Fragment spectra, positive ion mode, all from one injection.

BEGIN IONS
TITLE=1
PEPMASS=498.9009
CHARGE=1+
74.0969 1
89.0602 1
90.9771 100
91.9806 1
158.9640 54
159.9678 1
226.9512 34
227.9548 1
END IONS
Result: Likely salt cluster ion: C7H3O10F6Na6+. (p = 0.96). tR 12.9 min.

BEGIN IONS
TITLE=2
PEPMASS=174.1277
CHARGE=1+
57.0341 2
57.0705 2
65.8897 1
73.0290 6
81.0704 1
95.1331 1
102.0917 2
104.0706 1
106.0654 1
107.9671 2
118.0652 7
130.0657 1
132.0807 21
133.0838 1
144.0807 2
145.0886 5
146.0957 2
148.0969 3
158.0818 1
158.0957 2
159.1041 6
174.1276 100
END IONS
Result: [M+H]+ of C12H15N, probably 2,2,4-Trimethyl-1,2-dihydroquinoline, CC1=CC(C)(C)Nc2ccccc21. Likely class: Quinolines and derivatives. (p = 0.74). tR 12.9 min.
Annotated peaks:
- 57.0705: C4H9+
- 81.0704: C6H9+ loss of C6H7N
- 106.0654: C7H8N+ loss of C5H8
- 118.0652: C8H8N+ loss of C4H8
- 130.0657: C9H8N+ loss of C3H8
- 132.0807: C9H10N+ loss of C3H6
- 144.0807: C10H10N+ loss of C2H6
- 145.0886: C10H11N+•
- 146.0957: C10H12N+ loss of C2H4
- 158.0957: C11H12N+ loss of CH4
- 159.1041: C11H13N+•
- 174.1276: C12H16N+ precursor
Ranked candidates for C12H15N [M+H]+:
- 0.74 2,2,4-Trimethyl-1,2-dihydroquinoline, CC1=CC(C)(C)Nc2ccccc21
- 0.26 none of these

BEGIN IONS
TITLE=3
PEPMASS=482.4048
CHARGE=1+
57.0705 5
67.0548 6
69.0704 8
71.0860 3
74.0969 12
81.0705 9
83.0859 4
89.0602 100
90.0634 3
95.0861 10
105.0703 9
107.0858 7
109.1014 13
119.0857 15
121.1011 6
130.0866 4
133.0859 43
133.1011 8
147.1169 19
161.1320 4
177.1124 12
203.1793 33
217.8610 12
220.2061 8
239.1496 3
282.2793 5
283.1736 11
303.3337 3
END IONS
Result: C25H56NO7+; most likely C25H52O7 as [M+NH4]+. No structure assigned. Likely class: Organooxygen compounds. (p = 0.86). tR 12.9 min.
Annotated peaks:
- 57.0705: C4H9+
- 67.0548: C5H7+
- 69.0704: C5H9+
- 81.0705: C6H9+
- 83.0859: C6H11+
- 95.0861: C7H11+
- 105.0703: C8H9+
- 107.0858: C8H11+
- 109.1014: C8H13+
- 119.0857: C9H11+
- 147.1169: C11H15+
- 161.1320: C12H17+
- 203.1793: C15H23+
- 220.2061: C15H26N+
Ranked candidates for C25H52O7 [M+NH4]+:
- 0.21 CCCCCCCCCCCCCOCCOCCOCCOCCOCCOCCO
- 0.12 CCCCCCCCCCCC(C)OCCOCCOCCOCCOCCOCCO (in silico)
- 0.03 CC(C)CCCCCCCCCCOCCOCCOCCOCCOCCOCCO
- 0.64 none of these

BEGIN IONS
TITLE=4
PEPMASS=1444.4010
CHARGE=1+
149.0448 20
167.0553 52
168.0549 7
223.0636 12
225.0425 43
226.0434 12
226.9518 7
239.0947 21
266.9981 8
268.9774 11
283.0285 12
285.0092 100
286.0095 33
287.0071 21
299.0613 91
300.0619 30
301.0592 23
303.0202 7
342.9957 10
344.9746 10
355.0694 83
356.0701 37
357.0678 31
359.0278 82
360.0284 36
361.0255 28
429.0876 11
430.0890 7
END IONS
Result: Likely siloxane background ion. (p = 0.95). tR 12.9 min.

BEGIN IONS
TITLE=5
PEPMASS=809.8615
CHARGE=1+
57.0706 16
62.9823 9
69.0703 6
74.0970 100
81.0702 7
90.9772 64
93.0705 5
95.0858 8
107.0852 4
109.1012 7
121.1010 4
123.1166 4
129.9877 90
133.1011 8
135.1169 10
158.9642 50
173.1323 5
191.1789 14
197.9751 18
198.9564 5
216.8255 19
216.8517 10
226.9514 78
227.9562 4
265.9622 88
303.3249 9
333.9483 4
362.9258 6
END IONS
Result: By mass alone: 135.1169 C10H15+, 109.1012 C8H13+, 95.0858 C7H11+, 81.0702 C6H9+, 69.0703 C5H9+. tR 12.9 min.

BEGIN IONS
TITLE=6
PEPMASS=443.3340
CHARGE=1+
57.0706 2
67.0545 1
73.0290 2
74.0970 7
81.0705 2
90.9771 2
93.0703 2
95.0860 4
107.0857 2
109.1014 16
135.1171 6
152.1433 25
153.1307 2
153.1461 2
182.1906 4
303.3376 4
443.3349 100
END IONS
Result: The ion is C23H48NaO6+. This ion alone may not settle the call. tR 12.9 min.

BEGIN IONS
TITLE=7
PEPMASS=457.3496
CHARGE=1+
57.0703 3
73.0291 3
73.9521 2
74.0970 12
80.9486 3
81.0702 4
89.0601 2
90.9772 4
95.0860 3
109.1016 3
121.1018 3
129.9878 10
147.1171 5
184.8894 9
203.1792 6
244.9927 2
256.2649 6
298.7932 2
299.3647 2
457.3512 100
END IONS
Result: By mass alone: 147.1171 C11H15+, 109.1016 C8H13+, 95.0860 C7H11+, 89.0601 C4H9O2+, 81.0702 C6H9+, 74.0970 C4H12N+, 57.0703 C4H9+. Commonly read as 89.0601 (polyethylene glycol unit), though other structures fit. tR 12.9 min.

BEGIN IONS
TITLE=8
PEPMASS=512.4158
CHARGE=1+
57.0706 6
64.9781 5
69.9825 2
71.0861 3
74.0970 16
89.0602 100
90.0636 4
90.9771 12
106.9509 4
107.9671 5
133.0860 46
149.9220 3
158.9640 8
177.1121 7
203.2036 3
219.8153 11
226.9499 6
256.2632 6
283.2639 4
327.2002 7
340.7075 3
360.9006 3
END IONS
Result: Tentatively Dodecylheptaglycol, CCCCCCCCCCCCOCCOCCOCCOCCOCCOCCOCCO or a related isomer (C26H54O8, [M+NH4]+). Likely class: Organooxygen compounds. (p = 0.58). tR 12.9 min.
Annotated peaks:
- 57.0706: C4H9+
- 89.0602: C4H9O2+
- 177.1121: C8H17O4+
- 256.2632: C16H34NO+
Ranked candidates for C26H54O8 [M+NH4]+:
- 0.58 Dodecylheptaglycol, CCCCCCCCCCCCOCCOCCOCCOCCOCCOCCOCCO
- 0.42 none of these

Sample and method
Source given for the study: environmental samples
MS platform: Q Exactive HF
Preparation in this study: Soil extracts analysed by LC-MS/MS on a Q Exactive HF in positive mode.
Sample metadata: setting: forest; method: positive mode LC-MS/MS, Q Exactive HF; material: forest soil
Project: Tuebingen Forest Soil Meta-Metabolome
Keywords: Soil, Meta-Metabolome
Accession: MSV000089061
